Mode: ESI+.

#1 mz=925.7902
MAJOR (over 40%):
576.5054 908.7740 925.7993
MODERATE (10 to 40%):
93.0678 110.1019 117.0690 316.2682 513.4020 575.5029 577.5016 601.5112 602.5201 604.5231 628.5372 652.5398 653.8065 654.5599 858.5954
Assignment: By mass alone: 117.0690 C9H9+.

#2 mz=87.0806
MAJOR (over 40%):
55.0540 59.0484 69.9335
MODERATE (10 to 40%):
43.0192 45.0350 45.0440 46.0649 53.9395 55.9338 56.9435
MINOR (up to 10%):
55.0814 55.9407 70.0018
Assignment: Ion C5H11O+, likely [M+H]+ of C5H10O; structure open. Much of the strong signal is not assigned to this ion.

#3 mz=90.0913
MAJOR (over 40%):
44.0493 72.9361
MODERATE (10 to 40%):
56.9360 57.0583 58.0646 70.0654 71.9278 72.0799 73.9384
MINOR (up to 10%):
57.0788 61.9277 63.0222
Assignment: Ion formula C4H12NO+; adduct and structure open. Much of the strong signal is not assigned to this ion.

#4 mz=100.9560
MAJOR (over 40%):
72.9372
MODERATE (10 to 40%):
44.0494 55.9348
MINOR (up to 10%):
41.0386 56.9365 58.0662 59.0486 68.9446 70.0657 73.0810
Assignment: Reads as inorganic or metal-containing ion.

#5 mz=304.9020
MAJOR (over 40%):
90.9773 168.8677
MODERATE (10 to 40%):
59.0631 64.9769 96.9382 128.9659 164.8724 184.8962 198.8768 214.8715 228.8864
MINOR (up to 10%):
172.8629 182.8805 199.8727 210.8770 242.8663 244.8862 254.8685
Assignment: Reads as inorganic or metal-containing ion.

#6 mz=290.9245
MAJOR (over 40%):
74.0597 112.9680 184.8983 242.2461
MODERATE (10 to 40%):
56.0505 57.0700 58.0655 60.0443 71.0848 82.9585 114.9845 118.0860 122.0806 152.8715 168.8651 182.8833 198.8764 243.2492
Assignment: By mass alone: 74.0597 C3H8NO+, 71.0848 C5H11+, 60.0443 C2H6NO+, 58.0655 C3H8N+, 57.0700 C4H9+.

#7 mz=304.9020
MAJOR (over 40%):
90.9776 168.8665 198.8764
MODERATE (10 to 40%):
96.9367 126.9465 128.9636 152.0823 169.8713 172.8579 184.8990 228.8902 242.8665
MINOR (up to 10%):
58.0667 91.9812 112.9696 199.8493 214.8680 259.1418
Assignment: Reads as inorganic or metal-containing ion.

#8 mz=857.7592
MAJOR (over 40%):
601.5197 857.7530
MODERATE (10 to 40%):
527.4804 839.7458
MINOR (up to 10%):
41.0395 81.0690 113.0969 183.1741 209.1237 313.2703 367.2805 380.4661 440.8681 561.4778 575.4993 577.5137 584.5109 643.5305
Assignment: Ion C55H101O6+, likely [M+H]+ of C55H100O6; structure open. Class: Glycerolipids.
Fragment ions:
857.7530 precursor
839.7458 C55H99O5+ loss of H2O
643.5305 C41H71O5+
601.5197 C39H69O4+
527.4804 C36H63O2+
183.1741 C12H23O+
81.0690 C6H9+
41.0395 C3H5+

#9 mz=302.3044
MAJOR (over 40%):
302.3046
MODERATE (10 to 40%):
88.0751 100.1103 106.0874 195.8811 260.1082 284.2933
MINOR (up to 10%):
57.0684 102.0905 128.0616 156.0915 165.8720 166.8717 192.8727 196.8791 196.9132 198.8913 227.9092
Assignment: Ion formula C18H40NO2+; adduct and structure open.

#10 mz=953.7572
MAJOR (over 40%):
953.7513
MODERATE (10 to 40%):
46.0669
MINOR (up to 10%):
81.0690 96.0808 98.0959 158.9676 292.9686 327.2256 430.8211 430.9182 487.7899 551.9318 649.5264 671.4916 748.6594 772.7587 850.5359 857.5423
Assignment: By mass alone: 98.0959 C6H12N+, 96.0808 C6H10N+.

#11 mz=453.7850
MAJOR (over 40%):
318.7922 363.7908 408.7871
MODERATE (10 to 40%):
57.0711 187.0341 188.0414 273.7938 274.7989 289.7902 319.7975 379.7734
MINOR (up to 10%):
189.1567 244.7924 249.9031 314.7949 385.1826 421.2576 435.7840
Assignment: Reads as inorganic or metal-containing ion.

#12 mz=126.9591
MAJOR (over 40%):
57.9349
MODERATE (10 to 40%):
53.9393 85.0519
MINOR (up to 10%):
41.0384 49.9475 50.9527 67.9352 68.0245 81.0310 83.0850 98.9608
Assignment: Reads as inorganic or metal-containing ion.

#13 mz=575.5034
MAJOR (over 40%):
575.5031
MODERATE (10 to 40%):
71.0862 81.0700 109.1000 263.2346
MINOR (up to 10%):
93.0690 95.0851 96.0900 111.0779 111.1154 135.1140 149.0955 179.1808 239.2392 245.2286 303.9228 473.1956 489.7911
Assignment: Ion formula probably C37H67O4+.
Fragment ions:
575.5031 precursor
149.0955 C10H13O+
109.1000 C8H13+
95.0851 C7H11+
93.0690 C7H9+
81.0700 C6H9+
71.0862 C5H11+

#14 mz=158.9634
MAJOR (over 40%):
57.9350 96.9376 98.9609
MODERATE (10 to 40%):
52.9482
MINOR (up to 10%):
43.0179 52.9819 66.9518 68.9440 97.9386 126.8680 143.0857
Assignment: Reads as inorganic or metal-containing ion.

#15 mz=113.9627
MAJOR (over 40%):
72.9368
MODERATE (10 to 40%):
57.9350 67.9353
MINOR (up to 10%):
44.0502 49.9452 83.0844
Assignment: Reads as inorganic or metal-containing ion.

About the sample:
Organism or sample type: Homo sapiens
Acquired on: 6545 Q-TOF LC/MS
Data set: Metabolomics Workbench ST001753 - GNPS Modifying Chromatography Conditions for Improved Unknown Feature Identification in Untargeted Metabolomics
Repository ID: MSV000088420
